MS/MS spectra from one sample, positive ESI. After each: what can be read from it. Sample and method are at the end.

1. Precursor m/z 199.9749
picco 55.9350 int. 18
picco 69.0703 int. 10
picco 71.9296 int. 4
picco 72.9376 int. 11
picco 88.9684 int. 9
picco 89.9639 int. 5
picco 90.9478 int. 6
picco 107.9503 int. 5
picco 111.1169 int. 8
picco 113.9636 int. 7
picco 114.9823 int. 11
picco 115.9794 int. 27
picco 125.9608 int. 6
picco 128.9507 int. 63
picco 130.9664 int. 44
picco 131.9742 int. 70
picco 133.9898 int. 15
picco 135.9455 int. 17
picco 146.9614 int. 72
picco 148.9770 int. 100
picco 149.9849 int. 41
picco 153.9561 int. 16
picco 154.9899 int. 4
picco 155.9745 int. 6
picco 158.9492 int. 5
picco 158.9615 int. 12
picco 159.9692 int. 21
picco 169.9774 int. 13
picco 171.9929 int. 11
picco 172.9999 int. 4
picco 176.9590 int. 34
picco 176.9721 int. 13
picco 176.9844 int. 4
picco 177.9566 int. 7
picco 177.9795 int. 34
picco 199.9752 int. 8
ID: Likely inorganic or metal-containing ion. (p = 0.80) The spectrum may be mixed. RT 18.2 min. Energy setting: 30.

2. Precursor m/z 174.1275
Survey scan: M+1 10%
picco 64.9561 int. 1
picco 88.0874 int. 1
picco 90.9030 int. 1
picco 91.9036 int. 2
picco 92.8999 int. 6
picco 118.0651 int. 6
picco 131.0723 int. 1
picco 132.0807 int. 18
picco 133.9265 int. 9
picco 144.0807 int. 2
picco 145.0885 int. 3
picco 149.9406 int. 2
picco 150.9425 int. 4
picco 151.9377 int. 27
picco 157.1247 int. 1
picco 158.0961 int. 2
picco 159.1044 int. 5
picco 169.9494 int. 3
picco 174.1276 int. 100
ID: Composition C12H16N+; not identified further. RT 18.2 min. Energy setting: 30.

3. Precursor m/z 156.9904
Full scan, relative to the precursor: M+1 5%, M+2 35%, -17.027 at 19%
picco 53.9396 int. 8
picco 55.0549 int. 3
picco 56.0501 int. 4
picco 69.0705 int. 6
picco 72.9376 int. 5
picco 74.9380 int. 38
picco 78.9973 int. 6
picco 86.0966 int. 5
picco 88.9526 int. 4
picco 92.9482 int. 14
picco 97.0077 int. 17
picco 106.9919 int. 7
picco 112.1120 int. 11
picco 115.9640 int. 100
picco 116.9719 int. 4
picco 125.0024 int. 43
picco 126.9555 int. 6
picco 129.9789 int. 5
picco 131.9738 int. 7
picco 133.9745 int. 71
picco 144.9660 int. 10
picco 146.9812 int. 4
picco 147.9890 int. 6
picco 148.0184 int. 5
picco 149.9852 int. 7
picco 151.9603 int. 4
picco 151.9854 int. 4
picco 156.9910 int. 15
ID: Likely inorganic or metal-containing ion. This scan alone may not settle the call. (p = 0.78). RT 18.2 min. Energy setting: 30.

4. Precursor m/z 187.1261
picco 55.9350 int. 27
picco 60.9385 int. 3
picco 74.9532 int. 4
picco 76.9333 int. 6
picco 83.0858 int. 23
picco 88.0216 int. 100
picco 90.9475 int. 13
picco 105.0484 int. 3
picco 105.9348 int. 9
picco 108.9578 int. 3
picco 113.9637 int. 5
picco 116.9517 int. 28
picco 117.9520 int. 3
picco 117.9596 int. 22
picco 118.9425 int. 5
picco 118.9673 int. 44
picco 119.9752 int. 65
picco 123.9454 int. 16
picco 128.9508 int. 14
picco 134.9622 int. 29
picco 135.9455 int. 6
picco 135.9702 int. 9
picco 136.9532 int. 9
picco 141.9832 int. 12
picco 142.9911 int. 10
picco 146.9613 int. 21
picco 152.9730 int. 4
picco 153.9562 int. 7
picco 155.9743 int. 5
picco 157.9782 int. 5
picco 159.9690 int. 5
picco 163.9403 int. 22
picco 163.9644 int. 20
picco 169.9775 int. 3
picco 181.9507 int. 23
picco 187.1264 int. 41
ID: Likely inorganic or metal-containing ion. (p = 0.80) The spectrum may be mixed. RT 18.2 min. Energy setting: 30.

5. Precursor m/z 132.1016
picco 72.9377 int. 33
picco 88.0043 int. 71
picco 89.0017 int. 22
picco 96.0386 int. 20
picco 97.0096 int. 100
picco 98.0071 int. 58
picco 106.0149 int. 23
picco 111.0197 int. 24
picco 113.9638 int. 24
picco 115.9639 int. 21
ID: Composition C6H14NO2+; not identified further. This scan alone may not settle the call. Much of the strong signal is not assigned to this ion. The spectrum may be mixed. RT 18.2 min. Energy setting: 30.

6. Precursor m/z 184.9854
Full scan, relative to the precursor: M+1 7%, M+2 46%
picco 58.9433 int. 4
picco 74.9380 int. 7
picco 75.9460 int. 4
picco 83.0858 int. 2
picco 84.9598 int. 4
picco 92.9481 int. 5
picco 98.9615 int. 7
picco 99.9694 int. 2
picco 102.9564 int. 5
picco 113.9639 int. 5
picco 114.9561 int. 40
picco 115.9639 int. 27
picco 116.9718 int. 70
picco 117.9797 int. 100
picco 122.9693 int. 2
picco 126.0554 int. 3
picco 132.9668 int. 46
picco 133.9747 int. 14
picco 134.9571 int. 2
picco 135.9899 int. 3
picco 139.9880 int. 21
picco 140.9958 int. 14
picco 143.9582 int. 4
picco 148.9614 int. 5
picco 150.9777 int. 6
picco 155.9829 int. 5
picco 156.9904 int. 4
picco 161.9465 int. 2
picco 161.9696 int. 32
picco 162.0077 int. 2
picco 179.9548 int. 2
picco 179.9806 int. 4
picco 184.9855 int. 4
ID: Likely inorganic or metal-containing ion. (p = 0.80). RT 18.2 min. Energy setting: 30.

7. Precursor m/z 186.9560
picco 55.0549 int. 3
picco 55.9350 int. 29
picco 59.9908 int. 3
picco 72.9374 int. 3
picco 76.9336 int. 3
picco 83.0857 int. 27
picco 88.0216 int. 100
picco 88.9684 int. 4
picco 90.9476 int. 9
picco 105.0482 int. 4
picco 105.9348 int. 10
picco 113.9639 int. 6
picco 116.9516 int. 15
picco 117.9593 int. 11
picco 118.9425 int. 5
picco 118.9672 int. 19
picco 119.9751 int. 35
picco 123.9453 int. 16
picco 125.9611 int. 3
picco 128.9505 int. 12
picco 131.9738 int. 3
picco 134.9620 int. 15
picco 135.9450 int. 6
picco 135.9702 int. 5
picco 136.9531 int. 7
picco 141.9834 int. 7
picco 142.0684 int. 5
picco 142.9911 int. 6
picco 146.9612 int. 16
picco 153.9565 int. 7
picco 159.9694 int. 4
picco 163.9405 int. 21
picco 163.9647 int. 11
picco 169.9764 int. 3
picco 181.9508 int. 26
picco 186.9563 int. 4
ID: Likely inorganic or metal-containing ion. (p = 0.80) The spectrum may be mixed. RT 18.2 min. Energy setting: 30.

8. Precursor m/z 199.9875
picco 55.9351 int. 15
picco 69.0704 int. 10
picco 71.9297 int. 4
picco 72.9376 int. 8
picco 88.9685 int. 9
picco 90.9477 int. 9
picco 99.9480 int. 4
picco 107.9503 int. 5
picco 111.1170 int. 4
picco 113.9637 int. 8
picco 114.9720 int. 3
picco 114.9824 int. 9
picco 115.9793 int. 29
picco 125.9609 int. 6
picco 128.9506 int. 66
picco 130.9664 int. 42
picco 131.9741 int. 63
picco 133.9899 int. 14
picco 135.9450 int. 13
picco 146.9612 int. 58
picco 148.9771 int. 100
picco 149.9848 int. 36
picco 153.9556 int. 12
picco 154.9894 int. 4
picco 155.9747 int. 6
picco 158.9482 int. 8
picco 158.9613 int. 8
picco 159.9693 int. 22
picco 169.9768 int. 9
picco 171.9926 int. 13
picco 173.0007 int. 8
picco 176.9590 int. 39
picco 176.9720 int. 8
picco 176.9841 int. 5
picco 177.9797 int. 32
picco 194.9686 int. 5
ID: Likely inorganic or metal-containing ion. (p = 0.80) The spectrum may be mixed. RT 18.2 min. Energy setting: 30.

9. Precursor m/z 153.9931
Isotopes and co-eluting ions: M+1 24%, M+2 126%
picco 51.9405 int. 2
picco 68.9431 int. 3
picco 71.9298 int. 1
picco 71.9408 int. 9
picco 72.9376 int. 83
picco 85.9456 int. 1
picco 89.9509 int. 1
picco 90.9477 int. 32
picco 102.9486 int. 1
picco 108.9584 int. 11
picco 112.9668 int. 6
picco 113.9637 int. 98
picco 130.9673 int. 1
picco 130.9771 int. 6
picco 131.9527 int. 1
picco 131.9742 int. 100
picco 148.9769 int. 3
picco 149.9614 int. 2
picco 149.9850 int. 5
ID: Likely inorganic or metal-containing ion. (p = 0.80). RT 18.2 min. Energy setting: 30.

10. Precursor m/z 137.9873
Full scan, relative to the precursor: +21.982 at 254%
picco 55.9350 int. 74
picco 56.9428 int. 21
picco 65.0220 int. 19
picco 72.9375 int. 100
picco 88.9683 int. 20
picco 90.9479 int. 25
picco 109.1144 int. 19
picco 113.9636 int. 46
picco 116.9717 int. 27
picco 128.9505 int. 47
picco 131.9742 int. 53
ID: Likely inorganic or metal-containing ion. (p = 0.80). RT 18.2 min. Energy setting: 30.

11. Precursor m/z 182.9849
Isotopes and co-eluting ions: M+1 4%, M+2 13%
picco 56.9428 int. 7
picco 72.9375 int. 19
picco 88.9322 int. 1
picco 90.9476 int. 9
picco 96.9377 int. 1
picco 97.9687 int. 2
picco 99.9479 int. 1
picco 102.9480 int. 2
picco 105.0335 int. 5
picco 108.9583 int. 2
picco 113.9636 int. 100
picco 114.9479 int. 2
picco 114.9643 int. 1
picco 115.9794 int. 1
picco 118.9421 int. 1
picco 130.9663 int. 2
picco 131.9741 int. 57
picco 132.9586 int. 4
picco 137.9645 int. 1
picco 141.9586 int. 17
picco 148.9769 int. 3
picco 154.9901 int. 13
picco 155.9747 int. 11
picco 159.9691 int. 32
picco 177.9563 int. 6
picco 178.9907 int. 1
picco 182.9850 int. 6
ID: Likely inorganic or metal-containing ion. (p = 0.80). RT 18.2 min. Energy setting: 30.

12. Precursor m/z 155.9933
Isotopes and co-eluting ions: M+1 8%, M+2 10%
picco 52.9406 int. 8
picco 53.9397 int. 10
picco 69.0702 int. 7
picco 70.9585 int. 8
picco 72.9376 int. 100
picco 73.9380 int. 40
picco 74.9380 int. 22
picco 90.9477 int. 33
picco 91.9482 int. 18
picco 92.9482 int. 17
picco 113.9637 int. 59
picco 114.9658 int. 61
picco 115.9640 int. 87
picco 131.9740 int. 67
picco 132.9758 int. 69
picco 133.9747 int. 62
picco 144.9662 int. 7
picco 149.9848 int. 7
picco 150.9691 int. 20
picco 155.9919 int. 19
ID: Likely inorganic or metal-containing ion. (p = 0.80). RT 18.2 min. Energy setting: 30.

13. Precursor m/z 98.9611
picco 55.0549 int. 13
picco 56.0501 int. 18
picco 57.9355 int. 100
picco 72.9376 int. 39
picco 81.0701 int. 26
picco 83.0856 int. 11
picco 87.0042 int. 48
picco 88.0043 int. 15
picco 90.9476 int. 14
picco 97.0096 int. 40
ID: No confident formula. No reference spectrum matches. The spectrum may be mixed. RT 18.2 min. Energy setting: 30.

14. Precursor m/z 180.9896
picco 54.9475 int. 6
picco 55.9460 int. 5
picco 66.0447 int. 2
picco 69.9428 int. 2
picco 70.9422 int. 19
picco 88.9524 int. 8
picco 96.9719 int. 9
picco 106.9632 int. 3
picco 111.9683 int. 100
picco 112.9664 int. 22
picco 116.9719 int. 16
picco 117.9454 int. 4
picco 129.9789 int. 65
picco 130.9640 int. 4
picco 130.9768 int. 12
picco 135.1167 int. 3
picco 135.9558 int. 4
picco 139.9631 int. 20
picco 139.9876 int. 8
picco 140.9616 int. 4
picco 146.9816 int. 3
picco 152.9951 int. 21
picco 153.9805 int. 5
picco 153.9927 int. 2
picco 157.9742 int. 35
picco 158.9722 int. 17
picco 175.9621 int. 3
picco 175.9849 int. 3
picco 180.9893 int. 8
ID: Likely inorganic or metal-containing ion. (p = 0.80). RT 18.2 min. Energy setting: 30.

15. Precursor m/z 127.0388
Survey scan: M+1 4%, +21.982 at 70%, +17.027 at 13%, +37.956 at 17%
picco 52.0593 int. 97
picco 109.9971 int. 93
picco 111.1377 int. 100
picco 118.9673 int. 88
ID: Tentative composition C6H7O3+. Much of the strong signal is not assigned to this ion. RT 18.2 min. Energy setting: 30.

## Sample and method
Acquired on: Thermo Scientific Q Exactive Plus
Repository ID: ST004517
